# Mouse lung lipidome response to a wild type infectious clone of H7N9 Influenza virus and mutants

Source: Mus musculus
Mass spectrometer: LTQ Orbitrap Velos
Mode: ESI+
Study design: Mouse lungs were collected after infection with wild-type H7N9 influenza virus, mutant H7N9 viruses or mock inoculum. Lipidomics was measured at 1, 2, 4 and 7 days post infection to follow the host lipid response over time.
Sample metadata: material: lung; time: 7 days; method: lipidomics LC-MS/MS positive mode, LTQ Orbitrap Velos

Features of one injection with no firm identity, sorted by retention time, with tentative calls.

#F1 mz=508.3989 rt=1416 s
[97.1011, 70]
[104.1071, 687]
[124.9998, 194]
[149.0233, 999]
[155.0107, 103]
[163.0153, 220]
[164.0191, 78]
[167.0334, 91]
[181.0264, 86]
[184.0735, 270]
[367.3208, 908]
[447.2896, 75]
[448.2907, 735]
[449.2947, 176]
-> Best ion formula, uncertain: C30H54NO5+. A better scan would help confirm this.
Fragment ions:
- 97.1011: C7H13+
- 104.1071: C5H14NO+
- 149.0233: C8H5O3+
- 167.0334: C8H7O4+
- 184.0735: C9H12O4+•
- 367.3208: C23H43O3+

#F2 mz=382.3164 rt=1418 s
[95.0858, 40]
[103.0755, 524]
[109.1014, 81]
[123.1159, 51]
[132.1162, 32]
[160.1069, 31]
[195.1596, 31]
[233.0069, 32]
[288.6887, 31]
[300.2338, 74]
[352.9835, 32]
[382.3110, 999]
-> Low-mass fragments fit 109.1014 C8H13+, 103.0755 C5H11O2+, 95.0858 C7H11+.

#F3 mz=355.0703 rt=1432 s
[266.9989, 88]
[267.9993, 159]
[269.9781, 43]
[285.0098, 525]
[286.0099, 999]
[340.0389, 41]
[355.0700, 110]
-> Likely siloxane background ion. A better scan would help confirm this.

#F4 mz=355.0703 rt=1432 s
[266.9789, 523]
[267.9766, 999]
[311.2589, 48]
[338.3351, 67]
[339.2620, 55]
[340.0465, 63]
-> Likely siloxane background ion. A better scan would help confirm this.

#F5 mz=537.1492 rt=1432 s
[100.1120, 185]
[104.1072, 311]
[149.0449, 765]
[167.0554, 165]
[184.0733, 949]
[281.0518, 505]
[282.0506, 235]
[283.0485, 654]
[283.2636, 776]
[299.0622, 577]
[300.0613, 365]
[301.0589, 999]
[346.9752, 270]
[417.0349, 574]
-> Low-mass fragments fit 104.1072 C5H14NO+, 100.1120 C6H14N+. Commonly read as 104.1072 (choline), though other structures fit.

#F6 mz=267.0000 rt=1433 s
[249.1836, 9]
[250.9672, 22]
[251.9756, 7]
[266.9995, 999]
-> Likely inorganic or metal-containing ion. A better scan would help confirm this.

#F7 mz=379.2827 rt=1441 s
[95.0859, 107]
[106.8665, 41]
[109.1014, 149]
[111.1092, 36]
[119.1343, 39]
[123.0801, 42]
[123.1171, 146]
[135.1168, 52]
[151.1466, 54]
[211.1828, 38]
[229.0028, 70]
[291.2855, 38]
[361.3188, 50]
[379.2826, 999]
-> Candidate ion formulas, none certain: C23H39O4+, score 0.22. Low-mass fragments fit 135.1168 C10H15+, 123.1171 C9H15+, 109.1014 C8H13+, 95.0859 C7H11+.

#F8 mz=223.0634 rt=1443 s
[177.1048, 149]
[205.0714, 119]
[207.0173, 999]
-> Likely siloxane background ion. A better scan would help confirm this.

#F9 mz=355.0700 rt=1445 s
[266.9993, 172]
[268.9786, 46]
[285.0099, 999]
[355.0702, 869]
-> Likely siloxane background ion.

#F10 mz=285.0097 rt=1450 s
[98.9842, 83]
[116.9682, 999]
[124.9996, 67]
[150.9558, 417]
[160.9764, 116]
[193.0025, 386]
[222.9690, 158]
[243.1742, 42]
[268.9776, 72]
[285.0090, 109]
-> Likely inorganic or metal-containing ion.

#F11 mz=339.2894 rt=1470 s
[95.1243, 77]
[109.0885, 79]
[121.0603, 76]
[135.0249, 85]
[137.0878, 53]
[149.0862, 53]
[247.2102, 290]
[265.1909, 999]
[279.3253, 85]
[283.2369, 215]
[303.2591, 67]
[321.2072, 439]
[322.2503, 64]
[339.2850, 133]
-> The ion is C21H39O3+. A better scan would help confirm this. Some main peaks are unassigned, so the spectrum may be mixed.

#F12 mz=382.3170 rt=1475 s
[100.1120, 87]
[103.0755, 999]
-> Low-mass fragments fit 103.0755 C5H11O2+, 100.1120 C6H14N+.

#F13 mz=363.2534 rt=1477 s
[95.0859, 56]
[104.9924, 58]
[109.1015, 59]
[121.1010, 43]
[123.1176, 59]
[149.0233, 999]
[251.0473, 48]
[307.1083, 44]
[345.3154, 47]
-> Likely formula C22H34O4 ([M+H]+, ion C22H35O4+). A better scan would help confirm this.
Fragment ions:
- 95.0859: C7H11+
- 109.1015: C8H13+
- 121.1010: C9H13+
- 123.1176: C9H15+
- 149.0233: C8H5O3+

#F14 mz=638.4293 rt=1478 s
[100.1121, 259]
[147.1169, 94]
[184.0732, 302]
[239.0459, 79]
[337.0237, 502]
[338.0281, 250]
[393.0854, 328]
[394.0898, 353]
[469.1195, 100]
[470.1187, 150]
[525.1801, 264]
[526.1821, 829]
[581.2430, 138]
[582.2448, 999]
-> Low-mass fragments fit 147.1169 C11H15+, 100.1121 C6H14N+.

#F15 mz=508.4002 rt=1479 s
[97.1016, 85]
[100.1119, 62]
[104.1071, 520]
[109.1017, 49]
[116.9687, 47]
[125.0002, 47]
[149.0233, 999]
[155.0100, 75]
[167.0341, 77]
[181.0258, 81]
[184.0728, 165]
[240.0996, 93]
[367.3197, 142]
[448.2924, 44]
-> Low-mass fragments fit 104.1071 C5H14NO+, 100.1119 C6H14N+, 97.1016 C7H13+. Commonly read as 104.1071 (choline), though other structures fit.
